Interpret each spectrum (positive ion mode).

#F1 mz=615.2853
Intense [over 20%]: [247.1126 209.0873 229.1556 [C11H21N2O3+] 150.0587 [C5H12NO2S+] 369.1735 181.1002]
Moderate [5 to 20%]: [222.1217 129.1021 [C6H13N2O+] 258.1126 167.0784 420.1549 133.0361 248.1153 351.1681 84.0442 [C4H6NO+] 534.6521 239.0869 287.1349 173.1230 199.0970 306.1107 132.0968]
What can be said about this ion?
Ion C26H43N6O9S+, likely [M+H]+ of C26H42N6O9S; structure open. Class: Polypeptides. This scan alone may not settle the call. Retention 2.0 min.
Candidates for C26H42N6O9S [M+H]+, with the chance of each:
0.19 CSCCC(NC(=O)C1CCCN1C(=O)C(CCC(=O)O)NC(=O)C(CCCCN)NC(=O)C1CCC(=O)N1)C(=O)O (in silico)
0.81 not listed

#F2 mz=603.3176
Intense [over 20%]: [244.1293 [C10H18N3O4+]]
Moderate [5 to 20%]: [197.1261 245.1305 169.1314 261.1221 407.1906 504.2425 [C24H34N5O7+] 147.0752]
Faint [up to 5%]: [136.0746 [C8H10NO+] 326.1706 360.1943 233.1313 342.1824 603.3184 [C29H43N6O8+ (precursor)] 457.2433 227.1021 229.1329 198.1239 203.1036 130.0461 217.1107 126.0504]
What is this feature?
[M+H]+ of C29H42N6O8; probably CC(C)C(N)C(=O)N1CCCC1C(=O)NC(Cc1ccc(O)cc1)C(=O)N1CCCC1C(=O)NC(CCC(N)=O)C(=O)O or a near isomer. Class: Polypeptides. Retention 2.1 min.
Candidates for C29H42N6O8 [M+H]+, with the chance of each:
0.75 CC(C)C(N)C(=O)N1CCCC1C(=O)NC(Cc1ccc(O)cc1)C(=O)N1CCCC1C(=O)NC(CCC(N)=O)C(=O)O
0.25 not listed

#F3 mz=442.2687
Intense [over 20%]: [230.1135 [C9H16N3O4+] 244.1297 [C10H18N3O4+] 213.0894 233.0698 [C15H9N2O+]]
Moderate [5 to 20%]: [147.0768 [C5H11N2O3+] 185.1651 [C10H21N2O+] 231.1171 70.0664 [C4H8N+] 227.1082 [C15H15O2+]]
Faint [up to 5%]: [173.1266 245.1299 86.0979 214.0933 234.0763 130.0521]
Annotation?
Ion C20H36N5O6+, likely [M+H]+ of C20H35N5O6; structure open. Retention 1.8 min.
Candidates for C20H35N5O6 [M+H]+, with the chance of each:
0.06 CCC(C)C(N)C(=O)NC(C(=O)N1CCCC1C(=O)NC(CC(N)=O)C(=O)O)C(C)C (in silico)
0.04 CC(C)CC(N)C(=O)NC(C(=O)N1CCCC1C(=O)NC(CC(N)=O)C(=O)O)C(C)C (in silico)
0.90 not listed

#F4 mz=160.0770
Intense [over 20%]: [160.0761 [C10H10NO+ (precursor)] 117.0566]
Moderate [5 to 20%]: [90.0493 132.0785 77.0390 [C6H5+] 92.0562 116.0595]
Faint [up to 5%]: [105.0433]
Identity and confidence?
Ion C10H10NO+, likely [M+H]+ of C10H9NO; structure open. Retention 2.0 min.
Candidates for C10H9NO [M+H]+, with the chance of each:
0.20 5-methylindole-3-carboxaldehyde, Cc1ccc2[nH]cc(C=O)c2c1
0.09 1-methyl-2-quinolinone, Cn1c(=O)ccc2ccccc21
0.07 3-methyl-3H-indole-5-carbaldehyde, CC1C=Nc2ccc(C=O)cc21
0.64 not listed

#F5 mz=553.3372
Intense [over 20%]: [244.1291 [C10H18N3O4+]]
Moderate [5 to 20%]: [211.1445 [C11H19N2O2+] 147.0776 [C5H11N2O3+] 183.1497 [C10H19N2O+] 245.1332]
Faint [up to 5%]: [212.1098 197.1273 227.1022 169.1321 70.0664 343.1967 229.1534 184.1466 292.1973 310.2181]
What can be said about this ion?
[M+H]+ of C26H44N6O7; a weak lead is CC(C)CC(N)C(=O)N1CCCC1C(=O)NC(C(=O)N1CCCC1C(=O)NC(CCC(N)=O)C(=O)O)C(C)C or something close to it. Retention 2.2 min.
Candidates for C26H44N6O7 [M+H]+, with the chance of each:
0.52 CC(C)CC(N)C(=O)N1CCCC1C(=O)NC(C(=O)N1CCCC1C(=O)NC(CCC(N)=O)C(=O)O)C(C)C
0.07 CCC(C)C(N)C(=O)N1CCCC1C(=O)NC(C(=O)N1CCCC1C(=O)NC(CCC(N)=O)C(=O)O)C(C)C (in silico)
0.41 not listed

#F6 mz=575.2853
Intense [over 20%]: [217.1306 [C8H17N4O3+] 428.2185 331.1600 226.1163 230.1163 [C14H16NO2+] 215.1434 [C15H19O+]]
Moderate [5 to 20%]: [225.1333 332.1346 218.1333 234.1111 229.1519 [C11H21N2O3+] 243.1329 185.1265 211.1514 231.1104 378.0575 483.1189 170.0573 446.6914 247.1328 249.1245 298.1281]
Best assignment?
[M+H]+ of C27H38N6O8; probably NC(=O)CCC(NC(=O)C1CCCN1C(=O)C1CCCN1C(=O)C(N)Cc1ccccc1)C(=O)NC(CO)C(=O)O or a near isomer. Class: Polypeptides. This scan alone may not settle the call. Retention 2.1 min.
Candidates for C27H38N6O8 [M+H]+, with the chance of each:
0.70 NC(=O)CCC(NC(=O)C1CCCN1C(=O)C1CCCN1C(=O)C(N)Cc1ccccc1)C(=O)NC(CO)C(=O)O
0.30 not listed

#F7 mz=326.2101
Intense [over 20%]: [213.1227 [C10H17N2O3+] 116.0693 [C5H10NO2+] 86.0970 [C5H12N+]]
Moderate [5 to 20%]: [214.1258 215.1373 [C10H19N2O3+] 185.1698 229.1530 [C11H21N2O3+] 72.0812 [C4H10N+] 183.1477 [C10H19N2O+] 211.1419 [C11H19N2O2+] 137.9625 70.0654 [C4H8N+]]
Faint [up to 5%]: [248.0997 206.1100 98.0646 208.0914 212.0918 [C10H14NO4+] 117.0780 160.0438 228.1661 99.0454 180.0415]
What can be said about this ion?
[M+H]+ of C16H27N3O4; a weak lead is Ile-Pro-Pro, CCC(C)C(N)C(=O)N1CCCC1C(=O)N1CCCC1C(=O)O or something close to it. Class: Polypeptides. Retention 2.0 min.
Candidates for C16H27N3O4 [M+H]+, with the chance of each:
0.32 Ile-Pro-Pro, CCC(C)C(N)C(=O)N1CCCC1C(=O)N1CCCC1C(=O)O
0.26 Leu-Pro-Pro, CC(C)CC(N)C(=O)N1CCCC1C(=O)N1CCCC1C(=O)O
0.42 not listed

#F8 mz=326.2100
Intense [over 20%]: [213.1264 [C15H17O+] 214.1253]
Moderate [5 to 20%]: [262.0965 183.0816 [C13H11O+] 209.1960 289.1254 209.0946 231.0150 284.0645 87.0921 [C4H11N2+] 110.0754 190.0503 211.1148 229.1489 220.1120 126.0791 183.1531 202.1211 [C13H16NO+] 162.0578 86.0957 [C5H12N+] 217.0963 287.1778]
Best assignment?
Ion C16H28N3O4+, likely [M+H]+ of C16H27N3O4; structure open. This scan alone may not settle the call. Retention 1.8 min.
Candidates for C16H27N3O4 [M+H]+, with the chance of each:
0.30 Ile-Pro-Pro, CCC(C)C(N)C(=O)N1CCCC1C(=O)N1CCCC1C(=O)O
0.29 Leu-Pro-Pro, CC(C)CC(N)C(=O)N1CCCC1C(=O)N1CCCC1C(=O)O
0.41 not listed

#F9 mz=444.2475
Intense [over 20%]: [230.1143 [C9H16N3O4+] 244.1328 [C15H18NO2+] 169.1343 [C9H17N2O+] 213.0848 231.0988 197.1235 [C5H17N4O4+] 227.1011]
Moderate [5 to 20%]: [173.1350 147.0765 [C5H11N2O3+] 245.1312 130.0506 [C5H8NO3+] 170.1326 116.0734 86.0959 [C5H12N+] 125.1151 143.1234 199.0793 282.1133 [C17H16NO3+] 118.0803 238.1026 [C7H16N3O6+] 174.1299 289.1237]
Annotation?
Ion C19H34N5O7+, likely [M+H]+ of C19H33N5O7; structure open. This scan alone may not settle the call. Retention 1.9 min.
Candidates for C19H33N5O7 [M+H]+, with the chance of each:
0.06 CC(C)C(NC(=O)C(N)C(C)O)C(=O)N1CCCC1C(=O)NC(CCC(N)=O)C(=O)O (in silico)
0.04 CCC(C)C(NC(=O)C(N)CO)C(=O)N1CCCC1C(=O)NC(CCC(N)=O)C(=O)O (in silico)
0.90 not listed

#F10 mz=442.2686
Intense [over 20%]: [230.1147 [C9H16N3O4+]]
Moderate [5 to 20%]: [213.0880 [C9H13N2O4+] 86.0961 [C5H12N+] 185.1666 [C10H21N2O+] 244.1297 [C10H18N3O4+] 70.0664 [C4H8N+] 233.0693 133.0630 147.0745]
Faint [up to 5%]: [231.1162 214.0947 173.1300]
What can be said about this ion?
Ion C20H36N5O6+, likely [M+H]+ of C20H35N5O6; structure open. Retention 1.8 min.
Candidates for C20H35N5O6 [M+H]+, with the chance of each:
0.06 CCC(C)C(N)C(=O)NC(C(=O)N1CCCC1C(=O)NC(CC(N)=O)C(=O)O)C(C)C (in silico)
0.04 CC(C)CC(N)C(=O)NC(C(=O)N1CCCC1C(=O)NC(CC(N)=O)C(=O)O)C(C)C (in silico)
0.90 not listed

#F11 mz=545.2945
Intense [over 20%]: [215.1404 [C10H19N2O3+] 230.1155]
Moderate [5 to 20%]: [316.1886 213.0876 119.0829 [C4H11N2O2+] 216.1413 195.0777 [C9H11N2O3+] 331.1667 199.1105 [C14H15O+] 185.0886 169.1346 [C9H17N2O+] 181.0954 314.1380 [C13H20N3O6+] 527.2913 202.1159 153.0978 178.0546 167.0788 169.0639 [C12H9O+] 332.1583 [C12H22N5O6+]]
Faint [up to 5%]: [540.2241 203.0978]
What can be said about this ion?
Ion C23H41N6O9+, likely [M+H]+ of C23H40N6O9; structure open. Class: Carboxylic acids and derivatives. This scan alone may not settle the call. Retention 1.8 min.
Candidates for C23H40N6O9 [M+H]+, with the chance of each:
0.19 CC(C)C(NC(=O)C1CCCN1C(=O)C(NC(=O)C(CCC(N)=O)NC(=O)C(N)C(C)O)C(C)O)C(=O)O (in silico)
0.81 not listed

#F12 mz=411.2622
Intense [over 20%]: [213.1226 [C10H17N2O3+] 244.1305 [C10H18N3O4+]]
Moderate [5 to 20%]: [147.0756 [C5H11N2O3+] 116.0698 [C5H10NO2+] 171.1516 214.1270 199.1375 130.0481]
Faint [up to 5%]: [197.1321 [C15H17+] 283.0129 358.8381 364.1463 86.0993 210.0913 290.1019 344.1046 121.0631 165.0495 218.0837 195.1148 256.1456 180.1098]
Which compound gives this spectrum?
[M+H]+ of C20H34N4O5; a weak lead is CC(C)C(N)C(=O)NC(C(=O)N1CCCC1C(=O)N1CCCC1C(=O)O)C(C)C or something close to it. Class: Polypeptides. Retention 1.9 min.
Candidates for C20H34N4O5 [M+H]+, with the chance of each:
0.66 CC(C)C(N)C(=O)NC(C(=O)N1CCCC1C(=O)N1CCCC1C(=O)O)C(C)C
0.34 not listed

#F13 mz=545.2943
Intense [over 20%]: [215.1371 230.1172 [C14H16NO2+] 195.0795 [C14H11O+] 185.0903 331.1631 [C13H23N4O6+]]
Moderate [5 to 20%]: [119.0857 [C9H11+] 298.1771 316.1819 [C9H26N5O7+] 231.1110 202.1177 [C8H16N3O3+] 313.1551 252.0909 332.1451 348.1966 120.0834 150.0529 217.1365 315.1297 [C12H19N4O6+] 349.0892 444.4861 241.0772 151.0462]
Annotation?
Ion C23H41N6O9+, likely [M+H]+ of C23H40N6O9; structure open. Class: Carboxylic acids and derivatives. This scan alone may not settle the call. Retention 1.9 min.
Candidates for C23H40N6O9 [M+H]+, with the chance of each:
0.15 CC(C)C(NC(=O)C1CCCN1C(=O)C(NC(=O)C(CCC(N)=O)NC(=O)C(N)C(C)O)C(C)O)C(=O)O (in silico)
0.85 not listed

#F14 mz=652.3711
Intense [over 20%]: [314.1712 217.1187]
Moderate [5 to 20%]: [315.1731 339.1998 322.1808 634.3568 [C30H48N7O8+] 208.1064 321.1912 209.0928 [C10H13N2O3+] 340.2070 226.1215 [C15H16NO+] 419.2252 276.1681 218.1237]
Faint [up to 5%]: [427.2629 635.3636 183.1490 [C10H19N2O+] 391.2386 213.1266 652.3647 [C30H50N7O9+ (precursor)] 181.0965 211.1468]
Which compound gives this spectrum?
Ion C30H50N7O9+, likely [M+H]+ of C30H49N7O9; structure open. Class: Polypeptides. Retention 2.1 min.
Candidates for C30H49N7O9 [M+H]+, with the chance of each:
0.13 CC(C)CC(NC(=O)C1CCCN1C(=O)C(N)CCC(N)=O)C(=O)N1CCCC1C(=O)N1CCCC1C(=O)NC(C(=O)O)C(C)O (in silico)
0.87 not listed

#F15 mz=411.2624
Intense [over 20%]: [213.1219 [C10H17N2O3+]]
Moderate [5 to 20%]: [70.0663 [C4H8N+] 214.1276 116.0710 [C5H10NO2+] 215.1469 229.1171 [C10H17N2O4+] 251.1034 [C12H15N2O4+] 139.1252 171.1497 [C9H19N2O+] 110.0755 199.1418 [C10H19N2O2+]]
Faint [up to 5%]: [344.0927 256.0945 [C10H14N3O5+] 330.1082 211.1458 371.2842 201.1419 355.2007 [C16H27N4O5+] 407.0748 257.1053 141.0641 284.1613]
What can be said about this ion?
[M+H]+ of C20H34N4O5; a weak lead is CC(C)C(N)C(=O)NC(C(=O)N1CCCC1C(=O)N1CCCC1C(=O)O)C(C)C or something close to it. Retention 2.1 min.
Candidates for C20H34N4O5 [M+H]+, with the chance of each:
0.68 CC(C)C(N)C(=O)NC(C(=O)N1CCCC1C(=O)N1CCCC1C(=O)O)C(C)C
0.32 not listed

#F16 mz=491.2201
Intense [over 20%]: [244.1334 [C15H18NO2+] 341.1860 245.1425 229.1536 [C11H21N2O3+] 182.0457 [C8H8NO4+] 147.0800 [C10H11O+] 120.0796 [C8H10N+] 263.0681 148.0604 [C5H10NO4+]]
Moderate [5 to 20%]: [230.1632 [C14H20N3+] 217.1397 473.6807 282.0805 [C13H16NO4S+] 137.0728 [C4H13N2OS+] 101.0663 323.2419 300.0653 [C11H14N3O5S+] 356.1022 362.1782 246.1209 279.0954 211.0531]
What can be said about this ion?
Ion C20H35N4O8S+, likely [M+H]+ of C20H34N4O8S; structure open. Class: Polypeptides. This scan alone may not settle the call. Retention 2.0 min.

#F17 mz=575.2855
Intense [over 20%]: [217.1333 [C13H17N2O+] 428.2120 331.1573 245.1232 226.1184 [C10H16N3O3+] 120.0865 70.0663 [C4H8N+] 323.1714]
Moderate [5 to 20%]: [215.1379 [C10H19N2O3+] 429.2242 [C21H29N6O4+] 324.2397 332.1641 497.3875 267.1110 244.1237 [C5H18N5O6+] 86.0989 317.1059 [C11H17N4O7+] 474.1942 [C22H28N5O7+] 126.0720 266.1573 [C11H24NO6+] 342.1681 376.1886]
Which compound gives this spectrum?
[M+H]+ of C27H38N6O8; a weak lead is NC(=O)CCC(NC(=O)C1CCCN1C(=O)C1CCCN1C(=O)C(N)Cc1ccccc1)C(=O)NC(CO)C(=O)O or something close to it. Class: Polypeptides. This scan alone may not settle the call. Retention 1.9 min.
Candidates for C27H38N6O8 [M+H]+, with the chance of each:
0.63 NC(=O)CCC(NC(=O)C1CCCN1C(=O)C1CCCN1C(=O)C(N)Cc1ccccc1)C(=O)NC(CO)C(=O)O
0.37 not listed

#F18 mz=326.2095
Intense [over 20%]: [213.1258]
Moderate [5 to 20%]: [70.0672 116.0689 [C5H10NO2+] 86.0998 183.1484 [C10H19N2O+] 229.1510 137.0281 192.1021 [C11H14NO2+] 185.0743 72.0812 [C4H10N+] 312.0974 215.1321 281.0858 290.1451 187.0966 [C9H15O4+]]
Faint [up to 5%]: [136.0747 [C8H10NO+] 172.0467 175.0981 [C8H15O4+] 294.1115 198.1267 [C14H16N+] 74.0642 271.1302]
Annotation?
Best ion formula, uncertain: C16H28N3O4+. Retention 1.9 min.
Candidates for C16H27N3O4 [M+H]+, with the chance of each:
0.34 Ile-Pro-Pro, CCC(C)C(N)C(=O)N1CCCC1C(=O)N1CCCC1C(=O)O
0.19 Leu-Pro-Pro, CC(C)CC(N)C(=O)N1CCCC1C(=O)N1CCCC1C(=O)O
0.47 not listed

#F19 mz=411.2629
Intense [over 20%]: [213.1242 [C10H17N2O3+]]
Moderate [5 to 20%]: [214.1236 [C14H16NO+] 116.0733 171.1520 70.0673]
Faint [up to 5%]: [72.0836]
Annotation?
[M+H]+ of C20H34N4O5; probably CC(C)C(N)C(=O)NC(C(=O)N1CCCC1C(=O)N1CCCC1C(=O)O)C(C)C or a near isomer. Class: Polypeptides. Retention 2.0 min.
Candidates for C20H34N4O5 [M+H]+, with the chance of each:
0.78 CC(C)C(N)C(=O)NC(C(=O)N1CCCC1C(=O)N1CCCC1C(=O)O)C(C)C
0.22 not listed

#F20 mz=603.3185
Intense [over 20%]: [244.1304]
Moderate [5 to 20%]: [197.1281 [C10H17N2O2+] 147.0773 [C5H11N2O3+] 245.1328 407.1912 233.1281 [C13H17N2O2+] 169.1340 [C9H17N2O+] 261.1227 [C14H17N2O3+] 603.3141 [C29H43N6O8+ (precursor)] 360.1906 227.1041]
Faint [up to 5%]: [136.0753 [C8H10NO+] 504.2451 198.1246 408.1933 70.0658 342.1823]
Identity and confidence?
[M+H]+ of C29H42N6O8; probably CC(C)C(N)C(=O)N1CCCC1C(=O)NC(Cc1ccc(O)cc1)C(=O)N1CCCC1C(=O)NC(CCC(N)=O)C(=O)O or a near isomer. Class: Polypeptides. Retention 2.1 min.
Candidates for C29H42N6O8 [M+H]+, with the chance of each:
0.78 CC(C)C(N)C(=O)N1CCCC1C(=O)NC(Cc1ccc(O)cc1)C(=O)N1CCCC1C(=O)NC(CCC(N)=O)C(=O)O
0.22 not listed

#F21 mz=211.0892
Intense [over 20%]: [211.0876 [C13H11N2O+ (precursor)] 168.0676 196.0638]
Moderate [5 to 20%]: [183.0930 [C12H11N2+] 104.9999 133.0657 [C9H9O+] 138.1349 153.0661 155.1630 185.0851 131.0587 [C8H7N2+] 169.0896 192.0731 193.1081 70.0665 115.1003 182.0874 138.9677 154.0772 181.0266 140.0518]
Faint [up to 5%]: [170.0700]
Annotation?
Likely Pyocyanin, C[n+]1c2ccccc2nc2c([O-])cccc21 (C13H10N2O, [M+H]+). Class: Diazanaphthalenes. This scan alone may not settle the call. Retention 1.9 min.
Candidates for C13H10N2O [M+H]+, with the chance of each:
0.80 Pyocyanin, C[n+]1c2ccccc2nc2c([O-])cccc21
0.20 not listed

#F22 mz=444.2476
Intense [over 20%]: [244.1298 [C10H18N3O4+] 233.0681 230.1114 147.0775 [C5H11N2O3+] 227.1037 [C10H15N2O4+]]
Moderate [5 to 20%]: [173.1292 [C8H17N2O2+] 245.1321 213.0943 130.0561 234.0764 201.1195 70.0665 [C4H8N+] 228.1070]
Faint [up to 5%]: [231.1173 86.1019 174.1323 170.1411 169.1351 188.0925 183.1081 232.1118 87.0924]
Best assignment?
Best ion formula, uncertain: C19H34N5O7+. This scan alone may not settle the call. Retention 1.8 min.

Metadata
Organism: Pseudomonas aeruginosa
Mass spectrometer: microTOF LC
Sample: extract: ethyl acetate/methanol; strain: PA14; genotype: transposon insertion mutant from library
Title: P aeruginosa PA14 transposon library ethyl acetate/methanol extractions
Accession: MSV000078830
